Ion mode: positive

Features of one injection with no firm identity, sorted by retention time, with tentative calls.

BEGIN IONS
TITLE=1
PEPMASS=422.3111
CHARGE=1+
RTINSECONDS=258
67.0547 502 C5H7+
74.0716 631
81.0701 844 C6H9+
95.0857 412 C7H11+
97.1015 435 C7H13+
99.0806 440 C6H11O+
123.1171 390 C9H15+
125.0961 543 C8H13O+
161.1334 349 C12H17+
173.1177 391 C9H17O3+
177.1277 346 C12H17O+
189.1123 566 C9H17O4+
195.1379 591 C12H19O2+
277.2164 999 C18H29O2+
END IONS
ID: Likely the lipid MG 18:1;O3 (C21H40O7, [M+NH4]+).

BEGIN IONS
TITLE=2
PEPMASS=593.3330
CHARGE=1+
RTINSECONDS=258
84.0809 14
86.0968 21
180.1021 87 C10H14NO2+
271.1460 21
276.3012 11
285.1599 55 C17H21N2O2+
301.1559 15
303.1707 48 C17H23N2O3+
343.1656 469 C19H23N2O4+
344.1735 999 C19H24N2O4+•
345.1775 102
468.2490 73 C26H34N3O5+
469.2574 85
593.3354 175 C33H45N4O6+ (precursor)
END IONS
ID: C33H45N4O6+; most likely C33H44N4O6 as [M+H]+. No structure assigned. Likely class: Tetrapyrroles and derivatives.
Possible structures for C33H44N4O6 [M+H]+ (probability): 0.16 CCC1=C(C)C(Cc2[nH]c(C=C3N=C(CC4NC(=O)C(C)C4CC)C(C)=C3CCC(=O)O)c(CCC(=O)O)c2C)NC1=O (in silico); 0.84 something else

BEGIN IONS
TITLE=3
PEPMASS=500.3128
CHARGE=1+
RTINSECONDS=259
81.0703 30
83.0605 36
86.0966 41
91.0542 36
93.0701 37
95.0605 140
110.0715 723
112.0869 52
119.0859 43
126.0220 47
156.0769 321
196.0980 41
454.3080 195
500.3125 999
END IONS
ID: Mass differences fit CH2O2 to 454.3080. By mass alone: 156.0769 C6H10N3O2+, 119.0859 C9H11+, 112.0869 C5H10N3+, 110.0715 C5H8N3+, 95.0605 C5H7N2+, 93.0701 C7H9+, 86.0966 C5H12N+. Commonly read as 110.0715 (histidine immonium), though other structures fit. Tentative formulas, best first: C28H42N3O5+ (93% of fragment height).

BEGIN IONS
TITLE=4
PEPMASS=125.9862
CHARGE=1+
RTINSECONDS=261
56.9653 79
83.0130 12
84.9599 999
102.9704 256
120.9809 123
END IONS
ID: Reads as calcium adduct ion (CaC3H4NO2+).

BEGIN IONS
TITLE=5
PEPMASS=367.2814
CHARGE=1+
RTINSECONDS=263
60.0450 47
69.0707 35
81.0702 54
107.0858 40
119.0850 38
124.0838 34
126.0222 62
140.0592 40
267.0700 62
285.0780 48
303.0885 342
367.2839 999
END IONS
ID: By mass alone: 119.0850 C9H11+, 107.0858 C8H11+, 81.0702 C6H9+, 60.0450 C2H6NO+.

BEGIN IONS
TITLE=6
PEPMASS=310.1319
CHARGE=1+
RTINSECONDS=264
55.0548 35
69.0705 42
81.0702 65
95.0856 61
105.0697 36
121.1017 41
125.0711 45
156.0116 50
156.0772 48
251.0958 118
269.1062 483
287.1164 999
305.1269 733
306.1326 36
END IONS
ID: Tentative composition C15H21ClN3O2+. This spectrum alone may not be enough to confirm it. Some main peaks are unassigned, so the spectrum may be mixed.

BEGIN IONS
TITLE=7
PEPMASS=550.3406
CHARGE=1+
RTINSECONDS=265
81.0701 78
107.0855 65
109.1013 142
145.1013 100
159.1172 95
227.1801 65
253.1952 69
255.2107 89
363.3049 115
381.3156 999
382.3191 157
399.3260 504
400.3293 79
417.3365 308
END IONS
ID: C27H52NO8S+; most likely C27H48O8S as [M+NH4]+. No structure assigned.

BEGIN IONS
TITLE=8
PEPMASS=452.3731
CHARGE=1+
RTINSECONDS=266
81.0701 128 C6H9+
95.0855 158 C7H11+
107.0857 112 C8H11+
109.1012 205 C8H13+
133.1011 100 C10H13+
145.1015 143 C11H13+
159.1172 127 C12H15+
213.1641 98 C16H21+
253.1948 104
363.3055 135 C27H39+
381.3157 999 C27H41O+
382.3203 126
399.3251 340 C27H43O2+
417.3381 151 C27H45O3+
END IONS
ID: C27H50NO4+; most likely C27H46O4 as [M+NH4]+. No structure assigned. Likely class: Steroids and steroid derivatives.
Possible structures for C27H46O4 [M+NH4]+ (probability): 0.12 3alpha,7alpha,12alpha-trihydroxy-5beta-cholestan-26-al, CC(C=O)CCCC(C)C1CCC2C3C(O)CC4CC(O)CCC4(C)C3CC(O)C12C; 0.04 5-Cholestene-3beta,7alpha,12alpha,25-tetrol, CC(CCCC(C)(C)O)C1CCC2C3C(O)C=C4CC(O)CCC4(C)C3CC(O)C12C; 0.03 CC(CCC(O)C(C)(C)O)C1CCC2C3C(O)CC4CC(=O)CCC4(C)C3CCC12C; 0.81 something else

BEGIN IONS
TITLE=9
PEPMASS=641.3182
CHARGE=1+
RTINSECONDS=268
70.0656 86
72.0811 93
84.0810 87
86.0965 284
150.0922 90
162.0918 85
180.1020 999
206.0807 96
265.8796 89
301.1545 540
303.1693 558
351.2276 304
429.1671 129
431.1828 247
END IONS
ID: By mass alone: 86.0965 C5H12N+, 84.0810 C5H10N+, 72.0811 C4H10N+, 70.0656 C4H8N+. Commonly read as 86.0965 (leucine or isoleucine immonium), though other structures fit.

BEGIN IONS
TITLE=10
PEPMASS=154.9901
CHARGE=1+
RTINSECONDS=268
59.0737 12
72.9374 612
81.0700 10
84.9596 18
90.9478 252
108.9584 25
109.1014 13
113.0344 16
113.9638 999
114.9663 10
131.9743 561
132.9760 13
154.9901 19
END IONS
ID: Reads as inorganic or metal-containing ion.

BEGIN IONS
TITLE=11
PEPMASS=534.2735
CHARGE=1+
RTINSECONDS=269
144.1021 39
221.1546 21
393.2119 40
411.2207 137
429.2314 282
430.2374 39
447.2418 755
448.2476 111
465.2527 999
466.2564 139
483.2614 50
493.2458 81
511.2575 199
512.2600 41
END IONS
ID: Tentative formulas, best first: C25H44NO9S+ (87% of fragment height).

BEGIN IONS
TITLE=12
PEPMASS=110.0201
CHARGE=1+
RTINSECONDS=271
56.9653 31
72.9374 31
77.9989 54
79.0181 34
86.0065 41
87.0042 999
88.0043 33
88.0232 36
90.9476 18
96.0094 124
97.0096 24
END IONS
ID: Reads as magnesium adduct ion (MgC2H4N3O+). This scan alone may not settle the call.

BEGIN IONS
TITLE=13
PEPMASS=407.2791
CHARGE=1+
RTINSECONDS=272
69.0703 450 C5H9+
95.0856 284 C7H11+
126.0220 999
137.0460 307
145.1014 230 C11H13+
159.1171 242 C12H15+
195.1200 361
252.0369 419
335.2365 207 C24H31O+
353.2477 885 C24H33O2+
355.2635 551
371.2579 831 C24H35O3+
389.2703 244 C24H37O4+
407.2839 206 C24H39O5+ (precursor)
END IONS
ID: C24H39O5+; most likely C24H38O5 as [M+H]+. No structure assigned. Likely class: Steroids and steroid derivatives.

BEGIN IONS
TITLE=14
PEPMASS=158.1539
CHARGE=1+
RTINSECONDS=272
55.9349 28
57.0704 102 C4H9+
97.0077 20
102.0914 415 C5H12NO+
103.0945 12
106.9921 19
112.1119 11
116.1071 14
125.0026 57
128.9509 32
135.9454 18
146.9615 24
153.9559 11
158.1542 999 C9H20NO+ (precursor)
END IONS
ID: C9H20NO+; most likely C9H19NO as [M+H]+. No structure assigned.
Possible structures for C9H19NO [M+H]+ (probability): 0.06 3-methyl-N-(2-methylpropyl)butanamide, CC(C)CNC(=O)CC(C)C; 0.06 N-(2-methylpropyl)pentanamide, CCCCC(=O)NCC(C)C; 0.05 N,N-dibutylformamide, CCCCN(C=O)CCCC; 0.83 something else

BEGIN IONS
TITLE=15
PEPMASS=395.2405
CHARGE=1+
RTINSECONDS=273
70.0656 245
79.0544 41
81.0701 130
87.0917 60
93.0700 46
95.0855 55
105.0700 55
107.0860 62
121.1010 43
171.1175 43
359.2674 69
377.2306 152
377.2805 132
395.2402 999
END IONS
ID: Mass differences fit H2O to 377.2306. By mass alone: 171.1175 C13H15+, 121.1010 C9H13+, 107.0860 C8H11+, 105.0700 C8H9+, 95.0855 C7H11+, 93.0700 C7H9+, 87.0917 C4H11N2+, 81.0701 C6H9+, 79.0544 C6H7+, 70.0656 C4H8N+. Commonly read as 70.0656 (proline immonium), though other structures fit.

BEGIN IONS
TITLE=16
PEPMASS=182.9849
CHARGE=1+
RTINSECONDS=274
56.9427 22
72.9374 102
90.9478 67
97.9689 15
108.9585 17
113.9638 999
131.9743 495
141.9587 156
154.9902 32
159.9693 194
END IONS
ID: Reads as inorganic or metal-containing ion.

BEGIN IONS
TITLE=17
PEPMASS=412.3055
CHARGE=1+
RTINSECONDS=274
81.0701 70 C6H9+
95.0854 43 C7H11+
105.0700 41 C8H9+
107.0857 88 C8H11+
145.1014 44 C11H13+
147.1163 43 C11H15+
159.1169 47 C12H15+
171.1176 43 C13H15+
213.1629 75 C16H21+
281.2258 41 C21H29+
323.2371 97 C23H31O+
341.2481 999 C23H33O2+
342.2516 116
359.2588 216 C23H35O3+
END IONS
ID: Tentatively Norcholic acid, CC(CC(=O)O)C1CCC2C3C(O)CC4CC(O)CCC4(C)C3CC(O)C12C (C23H38O5, [M+NH4]+). Likely class: Steroids and steroid derivatives.
Possible structures for C23H38O5 [M+NH4]+ (probability): 0.52 Norcholic acid, CC(CC(=O)O)C1CCC2C3C(O)CC4CC(O)CCC4(C)C3CC(O)C12C; 0.08 CC(CCC(=O)O)C1CCC2C1C(O)CC1C2C(O)CC2CC(O)CCC21C; 0.05 CC(CCC(=O)O)C1CCC2C3C(O)CC4CC(O)CCC4C3CC(O)C12C; 0.04 Noravicholic acid, CC(CC(=O)O)C1C(O)CC2C3C(O)CC4CC(O)CCC4(C)C3CCC21C; 0.04 CC(CCC(=O)O)C1C(O)CC2C1CCC1C2C(O)CC2CC(O)CCC21C; 0.27 something else

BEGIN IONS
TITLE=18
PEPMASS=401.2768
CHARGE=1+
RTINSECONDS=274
81.0700 17 C6H9+
83.0849 9 C6H11+
95.0854 15 C7H11+
107.0855 14 C8H11+
109.1003 12 C8H13+
383.2205 23
383.2664 15 C22H36N2NaO2+
401.2774 999 C22H38N2NaO3+ (precursor)
END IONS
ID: C22H38N2NaO3+; most likely C22H38N2O3 as [M+Na]+. No structure assigned. This ion alone may not settle the call.

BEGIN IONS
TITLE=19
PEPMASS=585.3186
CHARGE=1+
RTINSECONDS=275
85.0285 15
86.0964 10
144.1019 111 C7H14NO2+
148.0040 999
149.0083 10
316.2251 189 C18H31NNaO2+
401.2297 68
424.2124 42 C20H35NNaO5S+
456.2410 52
526.2446 48 C24H41NNaO8S+
585.3196 265 C27H50N2NaO8S+ (precursor)
END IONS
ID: Tentative composition C27H50N2NaO8S+.
Possible structures for C27H50N2O8S [M+Na]+ (probability): 0.15 C[N+](C)(C)CC(CC(=O)[O-])OC(=O)CCCCCCCC=CCCCCCCCC(=O)NCCS(=O)(=O)O (in silico); 0.85 something else

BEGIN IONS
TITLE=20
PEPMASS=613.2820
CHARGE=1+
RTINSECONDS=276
95.0856 52 C7H11+
126.0221 395 C2H8NO3S+
135.1174 45 C10H15+
159.1173 53 C12H15+
180.1018 275 C10H14NO2+
208.0641 84 C7H14NO4S+
209.1330 135 C16H17+
227.1428 138 C16H19O+
319.2410 319
337.2530 433
462.2685 999 C22H40NO9+
463.2709 164
480.2763 377
498.2880 140
END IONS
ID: [M+NH4]+ of C26H45NO10S2; a weak lead is 3-Sulfocholyltaurine, CC(CCC(=O)NCCS(=O)(=O)O)C1CCC2C3C(O)CC4CC(OS(=O)(=O)O)CCC4(C)C3CC(O)C12C or something close to it. Likely class: Steroids and steroid derivatives.
Possible structures for C26H45NO10S2 [M+NH4]+ (probability): 0.28 3-Sulfocholyltaurine, CC(CCC(=O)NCCS(=O)(=O)O)C1CCC2C3C(O)CC4CC(OS(=O)(=O)O)CCC4(C)C3CC(O)C12C; 0.14 CC(CCC(=O)NCCS(=O)(=O)O)C1CCC2C3C(OS(=O)(=O)O)CC4CC(O)CCC4(C)C3CC(O)C12C; 0.03 CC(CCC(=O)NCCS(=O)(=O)O)C1CCC2C3C(O)CC4CC(O)CCC4(C)C3CC(OS(=O)(=O)O)C12C (in silico); 0.55 something else

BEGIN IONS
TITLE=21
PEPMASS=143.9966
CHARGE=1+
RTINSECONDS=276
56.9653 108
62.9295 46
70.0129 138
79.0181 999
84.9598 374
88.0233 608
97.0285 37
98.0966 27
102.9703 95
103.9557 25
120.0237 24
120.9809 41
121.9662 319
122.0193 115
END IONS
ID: Reads as inorganic or metal-containing ion. This scan alone may not settle the call.

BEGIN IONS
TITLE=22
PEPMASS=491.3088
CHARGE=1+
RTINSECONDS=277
84.0809 999 C5H10N+
100.1120 130 C6H14N+
128.0708 241 C6H10NO2+
128.1070 131 C7H14NO+
130.0864 431 C6H12NO2+
166.1590 204 C11H20N+
183.1861 196 C11H23N2+
255.1704 349 C13H23N2O3+
327.1952 227 C21H27O3+
404.2305 122 C22H32N2O5+•
405.2386 131 C22H33N2O5+
410.2686 119 C26H36NO3+
473.3011 838 C27H41N2O5+
491.3141 237 C27H43N2O6+ (precursor)
END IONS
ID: Tentative composition C27H43N2O6+.

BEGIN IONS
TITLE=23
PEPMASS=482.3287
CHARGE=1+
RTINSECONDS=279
75.0266 999 C3H7S+
81.0701 30
92.0529 282 C3H10NS+
104.1071 34
145.1014 34
159.1174 41 C12H15+
161.1328 52 C12H17+
174.0952 29
319.2415 37
337.2522 73 C24H33O+
428.2985 89 C27H42NOS+
429.3019 34
434.3279 32
446.3087 129 C27H44NO2S+
END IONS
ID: Tentatively CSCCNC(=O)CCC(C)C1CCC2C3C(O)C(O)C4CC(O)CCC4(C)C3CCC12C (C27H47NO4S, [M+H]+).
Possible structures for C27H47NO4S [M+H]+ (probability): 0.58 CSCCNC(=O)CCC(C)C1CCC2C3C(O)C(O)C4CC(O)CCC4(C)C3CCC12C; 0.17 CSCCNC(=O)CCC(C)C1CCC2C3C(O)CC4CC(O)CCC4(C)C3CC(O)C12C; 0.25 something else

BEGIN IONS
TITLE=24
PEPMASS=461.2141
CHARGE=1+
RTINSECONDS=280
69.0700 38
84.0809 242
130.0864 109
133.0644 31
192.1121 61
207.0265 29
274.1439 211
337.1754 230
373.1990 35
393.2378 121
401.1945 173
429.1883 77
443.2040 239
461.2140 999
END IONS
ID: Mass differences fit H2O to 443.2040, CH4O to 429.1883, C2H4O2 to 401.1945. By mass alone: 130.0864 C6H12NO2+, 84.0809 C5H10N+, 69.0700 C5H9+. Commonly read as 84.0809 (lysine or pipecolate immonium), though other structures fit.

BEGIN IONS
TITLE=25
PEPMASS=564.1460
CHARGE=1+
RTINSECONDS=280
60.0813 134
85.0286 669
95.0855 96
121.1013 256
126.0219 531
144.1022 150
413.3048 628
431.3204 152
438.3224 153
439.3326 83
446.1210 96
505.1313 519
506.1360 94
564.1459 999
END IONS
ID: By mass alone: 144.1022 C7H14NO2+, 121.1013 C9H13+, 95.0855 C7H11+, 85.0286 C4H5O2+, 60.0813 C3H10N+. Commonly read as 85.0286 (the acylcarnitine marker), though other structures fit.

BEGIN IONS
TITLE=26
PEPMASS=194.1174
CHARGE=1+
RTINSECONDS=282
58.0656 153 C3H8N+
89.0597 25
107.0490 28 C7H7O+
135.0441 554 C8H7O2+
136.0476 15
170.9729 7
194.1177 999 C11H16NO2+ (precursor)
END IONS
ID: Tentatively (4-carboxyphenyl)methyl-trimethylazanium, C[N+](C)(C)Cc1ccc(C(=O)O)cc1 (C11H16NO2, [M]+).
Possible structures for C11H16NO2 [M]+ (probability): 0.58 (4-carboxyphenyl)methyl-trimethylazanium, C[N+](C)(C)Cc1ccc(C(=O)O)cc1; 0.06 (3-carboxyphenyl)methyl-trimethylazanium, C[N+](C)(C)Cc1cccc(C(=O)O)c1; 0.36 something else

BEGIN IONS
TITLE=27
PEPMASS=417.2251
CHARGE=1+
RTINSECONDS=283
67.0548 53 C5H7+
69.0704 64 C5H9+
81.0701 60 C6H9+
93.0701 52 C7H9+
95.0857 111 C7H11+
107.0856 90 C8H11+
109.1010 68 C8H13+
126.0219 104
133.1018 67 C10H13+
159.1174 60 C12H15+
213.1640 58 C16H21+
381.3161 193
399.3261 45
417.2240 999 C22H34NaO6+ (precursor)
END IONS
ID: C22H34NaO6+; most likely C22H34O6 as [M+Na]+. No structure assigned. This scan alone may not settle the call.

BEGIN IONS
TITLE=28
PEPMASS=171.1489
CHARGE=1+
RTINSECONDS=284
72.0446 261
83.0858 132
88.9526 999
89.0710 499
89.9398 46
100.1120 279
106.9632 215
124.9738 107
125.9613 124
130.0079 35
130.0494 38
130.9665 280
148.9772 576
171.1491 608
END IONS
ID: C9H19N2O+; most likely C9H18N2O as [M+H]+. No structure assigned. Some main peaks are unassigned, so the spectrum may be mixed.

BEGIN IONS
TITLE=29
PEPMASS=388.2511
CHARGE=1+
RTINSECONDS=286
81.0700 292 C6H9+
93.0700 306 C7H9+
95.0856 334 C7H11+
105.0699 269 C8H9+
107.0855 267 C8H11+
109.1013 292 C8H13+
121.1013 372 C9H13+
131.0857 240 C10H11+
133.1014 277 C10H13+
135.1167 243 C10H15+
145.1007 310 C11H13+
149.0962 246 C10H13O+
275.2002 999 C18H27O2+
371.2226 620
END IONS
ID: C20H38NO4S+; most likely C20H34O4S as [M+NH4]+. No structure assigned.
